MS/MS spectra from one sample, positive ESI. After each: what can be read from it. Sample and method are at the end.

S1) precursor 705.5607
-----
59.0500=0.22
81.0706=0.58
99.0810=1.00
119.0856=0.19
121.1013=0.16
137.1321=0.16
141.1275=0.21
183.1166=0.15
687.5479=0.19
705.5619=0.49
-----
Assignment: Fragments with one fitting formula: 141.1275 C9H17O+, 121.1013 C9H13+, 119.0856 C9H11+, 99.0810 C6H11O+, 81.0706 C6H9+. Eluted at 11.8 min.

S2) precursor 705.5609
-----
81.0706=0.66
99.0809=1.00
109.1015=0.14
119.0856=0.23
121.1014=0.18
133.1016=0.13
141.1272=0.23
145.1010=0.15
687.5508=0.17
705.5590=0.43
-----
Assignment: Formula candidates: C50H73O2+, score 0.69; C38H77N2O9+, score 0.09. If right, neutral C50H72O2, [M+H]+. Under C50H73O2+: peaks explained: 687.5508 C50H71O+, 145.1010 C11H13+, 141.1272 C9H17O+, 133.1016 C10H13+, 121.1014 C9H13+, 119.0856 C9H11+, 109.1015 C8H13+, 99.0809 C6H11O+, 81.0706 C6H9+. Eluted at 11.9 min.

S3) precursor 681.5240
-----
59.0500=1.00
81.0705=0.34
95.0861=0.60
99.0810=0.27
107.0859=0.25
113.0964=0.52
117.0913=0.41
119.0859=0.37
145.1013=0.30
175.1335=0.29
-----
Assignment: Fragments with one fitting formula: 145.1013 C11H13+, 119.0859 C9H11+, 117.0913 C6H13O2+, 113.0964 C7H13O+, 107.0859 C8H11+, 99.0810 C6H11O+, 95.0861 C7H11+, 81.0705 C6H9+. Eluted at 11.9 min.

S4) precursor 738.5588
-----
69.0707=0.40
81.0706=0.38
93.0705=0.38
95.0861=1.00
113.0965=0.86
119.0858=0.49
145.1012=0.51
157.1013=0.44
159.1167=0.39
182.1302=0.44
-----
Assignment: Fragments with one fitting formula: 157.1013 C12H13+, 119.0858 C9H11+, 113.0965 C7H13O+, 95.0861 C7H11+, 93.0705 C7H9+, 81.0706 C6H9+, 69.0707 C5H9+. Eluted at 11.8 min.

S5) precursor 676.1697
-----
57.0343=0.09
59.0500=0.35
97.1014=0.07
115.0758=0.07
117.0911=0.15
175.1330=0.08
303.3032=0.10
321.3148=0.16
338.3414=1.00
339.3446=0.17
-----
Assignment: Fragments with one fitting formula: 117.0911 C6H13O2+, 115.0758 C6H11O2+, 97.1014 C7H13+, 57.0343 C3H5O+. Eluted at 12.0 min.

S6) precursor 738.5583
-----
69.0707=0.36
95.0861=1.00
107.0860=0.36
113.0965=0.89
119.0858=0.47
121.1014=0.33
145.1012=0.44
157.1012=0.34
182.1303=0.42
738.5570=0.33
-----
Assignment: Fragments with one fitting formula: 145.1012 C11H13+, 121.1014 C9H13+, 119.0858 C9H11+, 113.0965 C7H13O+, 107.0860 C8H11+, 95.0861 C7H11+, 69.0707 C5H9+. Eluted at 11.9 min.

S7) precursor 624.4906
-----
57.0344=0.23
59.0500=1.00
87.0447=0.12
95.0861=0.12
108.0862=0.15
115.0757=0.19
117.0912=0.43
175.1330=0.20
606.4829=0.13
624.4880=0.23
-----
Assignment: Losses from the precursor: H2O to 606.4829. Fragments with one fitting formula: 117.0912 C6H13O2+, 115.0757 C6H11O2+, 95.0861 C7H11+, 87.0447 C4H7O2+. Eluted at 11.9 min.

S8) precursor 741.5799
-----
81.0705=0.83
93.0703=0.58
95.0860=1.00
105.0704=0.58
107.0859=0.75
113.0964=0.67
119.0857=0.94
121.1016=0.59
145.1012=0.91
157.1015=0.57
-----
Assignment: Fragments with one fitting formula: 157.1015 C12H13+, 121.1016 C9H13+, 119.0857 C9H11+, 113.0964 C7H13O+, 107.0859 C8H11+, 105.0704 C8H9+, 95.0860 C7H11+, 93.0703 C7H9+, 81.0705 C6H9+. Eluted at 11.9 min.

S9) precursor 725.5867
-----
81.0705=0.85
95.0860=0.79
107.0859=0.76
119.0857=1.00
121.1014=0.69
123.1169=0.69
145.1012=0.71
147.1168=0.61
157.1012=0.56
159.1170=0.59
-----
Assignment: Fragments with one fitting formula: 159.1170 C12H15+, 123.1169 C9H15+, 121.1014 C9H13+, 119.0857 C9H11+, 107.0859 C8H11+, 95.0860 C7H11+, 81.0705 C6H9+. Eluted at 12.0 min.

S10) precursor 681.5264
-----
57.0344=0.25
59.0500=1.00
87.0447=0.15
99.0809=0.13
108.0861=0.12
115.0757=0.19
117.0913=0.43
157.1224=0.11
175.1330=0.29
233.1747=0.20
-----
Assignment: Fragments with one fitting formula: 117.0913 C6H13O2+, 115.0757 C6H11O2+, 99.0809 C6H11O+, 87.0447 C4H7O2+. Eluted at 12.0 min.

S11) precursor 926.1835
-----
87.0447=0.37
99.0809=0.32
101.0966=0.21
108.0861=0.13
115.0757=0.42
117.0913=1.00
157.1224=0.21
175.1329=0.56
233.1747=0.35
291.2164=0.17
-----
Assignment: Fragments with one fitting formula: 117.0913 C6H13O2+, 115.0757 C6H11O2+, 101.0966 C6H13O+, 99.0809 C6H11O+, 87.0447 C4H7O2+. Eluted at 11.4 min.

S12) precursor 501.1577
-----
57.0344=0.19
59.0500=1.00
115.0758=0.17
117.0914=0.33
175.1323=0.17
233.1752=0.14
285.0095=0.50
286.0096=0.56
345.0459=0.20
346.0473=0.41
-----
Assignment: Ion formula probably C20H30NaO13+. This spectrum alone may not be enough to confirm it. Estimated probability 0.64. Eluted at 12.0 min.
Annotated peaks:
- 345.0459 = C13H13O11+
- 285.0095 = C7H9O12+
- 233.1752 = C12H25O4+
- 117.0914 = C6H13O2+
- 115.0758 = C6H11O2+
- 59.0500 = C3H7O+
- 57.0344 = C3H5O+

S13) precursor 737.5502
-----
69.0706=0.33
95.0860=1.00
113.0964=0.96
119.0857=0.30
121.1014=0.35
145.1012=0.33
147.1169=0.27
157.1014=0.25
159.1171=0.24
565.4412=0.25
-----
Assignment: Fragments with one fitting formula: 159.1171 C12H15+, 157.1014 C12H13+, 147.1169 C11H15+, 121.1014 C9H13+, 119.0857 C9H11+, 113.0964 C7H13O+, 95.0860 C7H11+, 69.0706 C5H9+. Eluted at 11.9 min.

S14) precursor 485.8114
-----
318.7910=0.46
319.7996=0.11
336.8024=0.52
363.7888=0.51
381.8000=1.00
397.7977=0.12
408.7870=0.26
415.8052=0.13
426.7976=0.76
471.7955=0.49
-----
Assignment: Reads as inorganic or metal-containing ion. Estimated probability 0.80. Eluted at 11.5 min.

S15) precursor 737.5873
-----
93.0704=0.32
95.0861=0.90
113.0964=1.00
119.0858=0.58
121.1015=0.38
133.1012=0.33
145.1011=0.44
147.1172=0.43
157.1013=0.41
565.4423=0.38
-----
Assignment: Fragments with one fitting formula: 157.1013 C12H13+, 147.1172 C11H15+, 121.1015 C9H13+, 119.0858 C9H11+, 113.0964 C7H13O+, 95.0861 C7H11+, 93.0704 C7H9+. Eluted at 11.8 min.

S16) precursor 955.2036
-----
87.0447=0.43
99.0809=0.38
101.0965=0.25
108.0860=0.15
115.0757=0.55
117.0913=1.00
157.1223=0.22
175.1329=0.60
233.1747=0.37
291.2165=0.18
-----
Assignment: Fragments with one fitting formula: 117.0913 C6H13O2+, 115.0757 C6H11O2+, 101.0965 C6H13O+, 99.0809 C6H11O+, 87.0447 C4H7O2+. Eluted at 11.8 min.

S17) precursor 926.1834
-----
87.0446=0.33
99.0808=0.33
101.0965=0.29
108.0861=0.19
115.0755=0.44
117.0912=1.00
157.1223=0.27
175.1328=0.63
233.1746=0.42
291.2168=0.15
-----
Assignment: Fragments with one fitting formula: 117.0912 C6H13O2+, 115.0755 C6H11O2+, 101.0965 C6H13O+, 99.0808 C6H11O+, 87.0446 C4H7O2+. Eluted at 11.6 min.

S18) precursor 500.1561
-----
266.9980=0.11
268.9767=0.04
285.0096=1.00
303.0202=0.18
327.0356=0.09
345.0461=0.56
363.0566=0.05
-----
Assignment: Reads as siloxane background ion. Estimated probability 0.95. Eluted at 11.9 min.

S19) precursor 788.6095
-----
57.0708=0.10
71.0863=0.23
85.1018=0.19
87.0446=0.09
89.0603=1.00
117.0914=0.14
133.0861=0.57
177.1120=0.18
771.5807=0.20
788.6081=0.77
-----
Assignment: Tentatively CCCCCCCCCCCCCCCCOCCOCCOCCOCCOCCOCCOCCOCCOCCOCCOCCOCCO or a related isomer (C40H82O13, [M+NH4]+). Likely class: Organooxygen compounds. Estimated probability 0.51. Eluted at 11.6 min.
Ranked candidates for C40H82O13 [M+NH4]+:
- 38% CCCCCCCCCCCCCCCCOCCOCCOCCOCCOCCOCCOCCOCCOCCOCCOCCOCCO
- 5% CCCCCCCCC(CCCCCC)COCCOCCOCCOCCOCCOCCOCCOCCOCCOCCOCCOCCO
- 4% CCCCCCCCCCCCC(CC)COCCOCCOCCOCCOCCOCCOCCOCCOCCOCCOCCOCCO
- 53% none of these
Annotated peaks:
- 788.6081 = C40H86NO13+ (precursor)
- 177.1120 = C8H17O4+
- 133.0861 = C6H13O3+
- 117.0914 = C6H13O2+
- 89.0603 = C4H9O2+
- 87.0446 = C4H7O2+
- 85.1018 = C6H13+
- 71.0863 = C5H11+
- 57.0708 = C4H9+

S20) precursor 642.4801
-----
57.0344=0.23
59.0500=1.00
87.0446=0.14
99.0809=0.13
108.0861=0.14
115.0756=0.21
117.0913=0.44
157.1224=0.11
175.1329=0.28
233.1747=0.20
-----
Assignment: Likely formula C32H64O11 ([M+NH4]+, ion C32H68NO11+). Estimated probability 0.76. Eluted at 11.7 min.
Annotated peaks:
- 175.1329 = C9H19O3+
- 157.1224 = C9H17O2+
- 117.0913 = C6H13O2+
- 115.0756 = C6H11O2+
- 99.0809 = C6H11O+
- 87.0446 = C4H7O2+
- 59.0500 = C3H7O+
- 57.0344 = C3H5O+

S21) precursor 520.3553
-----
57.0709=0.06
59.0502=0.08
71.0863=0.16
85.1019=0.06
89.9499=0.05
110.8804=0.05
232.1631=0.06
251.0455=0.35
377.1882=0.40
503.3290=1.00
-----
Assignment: Fragments with one fitting formula: 85.1019 C6H13+, 71.0863 C5H11+. Formula candidates: C32H46N3O3+, score 0.24. Eluted at 11.6 min.

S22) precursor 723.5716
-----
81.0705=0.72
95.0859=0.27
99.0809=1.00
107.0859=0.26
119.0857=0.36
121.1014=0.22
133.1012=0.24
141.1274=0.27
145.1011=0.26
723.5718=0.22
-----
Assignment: Fragments with one fitting formula: 133.1012 C10H13+, 121.1014 C9H13+, 119.0857 C9H11+, 107.0859 C8H11+, 99.0809 C6H11O+, 95.0859 C7H11+, 81.0705 C6H9+. Eluted at 11.8 min.

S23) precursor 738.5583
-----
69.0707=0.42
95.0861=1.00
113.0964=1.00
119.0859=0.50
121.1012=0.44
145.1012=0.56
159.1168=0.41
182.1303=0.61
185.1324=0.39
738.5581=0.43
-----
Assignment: Fragments with one fitting formula: 121.1012 C9H13+, 119.0859 C9H11+, 113.0964 C7H13O+, 95.0861 C7H11+, 69.0707 C5H9+. Eluted at 12.0 min.

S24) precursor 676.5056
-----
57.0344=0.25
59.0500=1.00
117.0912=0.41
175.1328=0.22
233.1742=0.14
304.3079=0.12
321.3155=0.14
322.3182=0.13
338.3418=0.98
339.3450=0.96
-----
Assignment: Fragments with one fitting formula: 117.0912 C6H13O2+. Eluted at 12.0 min.

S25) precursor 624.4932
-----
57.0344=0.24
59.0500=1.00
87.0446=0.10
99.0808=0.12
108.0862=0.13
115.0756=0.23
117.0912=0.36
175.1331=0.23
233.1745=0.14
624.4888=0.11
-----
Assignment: Fragments with one fitting formula: 117.0912 C6H13O2+, 115.0756 C6H11O2+, 99.0808 C6H11O+, 87.0446 C4H7O2+. Eluted at 11.8 min.

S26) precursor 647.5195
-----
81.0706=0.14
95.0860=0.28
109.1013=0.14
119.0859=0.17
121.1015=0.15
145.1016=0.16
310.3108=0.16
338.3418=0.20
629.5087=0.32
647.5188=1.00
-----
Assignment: Fragments with one fitting formula: 145.1016 C11H13+, 121.1015 C9H13+, 119.0859 C9H11+, 109.1013 C8H13+, 95.0860 C7H11+, 81.0706 C6H9+. Eluted at 11.9 min.

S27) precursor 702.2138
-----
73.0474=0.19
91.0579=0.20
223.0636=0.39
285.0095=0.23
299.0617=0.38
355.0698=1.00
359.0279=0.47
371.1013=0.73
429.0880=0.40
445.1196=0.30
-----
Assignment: Reads as siloxane background ion. Estimated probability 0.95. Eluted at 11.5 min.

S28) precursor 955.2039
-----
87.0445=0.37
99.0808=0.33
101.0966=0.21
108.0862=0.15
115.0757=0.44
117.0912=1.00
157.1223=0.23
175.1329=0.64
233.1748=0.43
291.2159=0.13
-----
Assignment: Fragments with one fitting formula: 117.0912 C6H13O2+, 115.0757 C6H11O2+, 101.0966 C6H13O+, 99.0808 C6H11O+, 87.0445 C4H7O2+. Eluted at 11.6 min.

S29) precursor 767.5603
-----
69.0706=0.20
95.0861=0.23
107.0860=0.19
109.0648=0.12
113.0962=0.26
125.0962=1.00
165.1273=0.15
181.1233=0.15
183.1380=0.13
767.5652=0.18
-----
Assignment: Fragments with one fitting formula: 125.0962 C8H13O+, 113.0962 C7H13O+, 109.0648 C7H9O+, 107.0860 C8H11+, 95.0861 C7H11+, 69.0706 C5H9+. Eluted at 11.9 min.

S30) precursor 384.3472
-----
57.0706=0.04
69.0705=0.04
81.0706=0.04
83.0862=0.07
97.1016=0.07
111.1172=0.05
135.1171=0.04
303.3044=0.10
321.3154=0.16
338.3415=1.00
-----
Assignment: The ion is C23H46NO3+. Eluted at 11.9 min.

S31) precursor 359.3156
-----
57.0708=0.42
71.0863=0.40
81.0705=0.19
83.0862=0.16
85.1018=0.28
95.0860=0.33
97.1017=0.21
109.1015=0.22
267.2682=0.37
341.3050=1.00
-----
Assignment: Probably MG 18:0, C21H42O4, as [M+H]+. Estimated probability 0.75. Eluted at 11.7 min.
Annotated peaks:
- 109.1015 = C8H13+
- 97.1017 = C7H13+
- 95.0860 = C7H11+
- 85.1018 = C6H13+
- 83.0862 = C6H11+
- 81.0705 = C6H9+
- 71.0863 = C5H11+
- 57.0708 = C4H9+

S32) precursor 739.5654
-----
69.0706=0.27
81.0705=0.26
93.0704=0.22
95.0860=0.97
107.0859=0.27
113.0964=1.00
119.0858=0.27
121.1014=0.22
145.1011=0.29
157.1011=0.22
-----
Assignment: Fragments with one fitting formula: 121.1014 C9H13+, 119.0858 C9H11+, 113.0964 C7H13O+, 107.0859 C8H11+, 95.0860 C7H11+, 93.0704 C7H9+, 81.0705 C6H9+, 69.0706 C5H9+. Eluted at 11.8 min.

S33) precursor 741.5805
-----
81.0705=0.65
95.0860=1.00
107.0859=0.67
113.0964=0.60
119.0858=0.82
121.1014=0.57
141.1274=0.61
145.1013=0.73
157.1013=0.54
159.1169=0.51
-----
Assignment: Fragments with one fitting formula: 157.1013 C12H13+, 145.1013 C11H13+, 121.1014 C9H13+, 119.0858 C9H11+, 113.0964 C7H13O+, 107.0859 C8H11+, 95.0860 C7H11+, 81.0705 C6H9+. Eluted at 11.8 min.

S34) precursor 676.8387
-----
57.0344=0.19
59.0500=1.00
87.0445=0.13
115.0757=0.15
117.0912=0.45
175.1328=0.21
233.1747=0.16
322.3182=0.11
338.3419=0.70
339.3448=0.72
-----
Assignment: Fragments with one fitting formula: 117.0912 C6H13O2+, 115.0757 C6H11O2+, 87.0445 C4H7O2+. Eluted at 12.0 min.

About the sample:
Organism: Natronolimnobius baerhuensis
Instrument: Q Exactive
Material: archaeal cells, intact polar lipids
Strain: JCM 12253
Project: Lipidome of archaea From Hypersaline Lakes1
Keywords: hypersaline lakes, lipids, archaea, sulfur-respiring haloarchaea
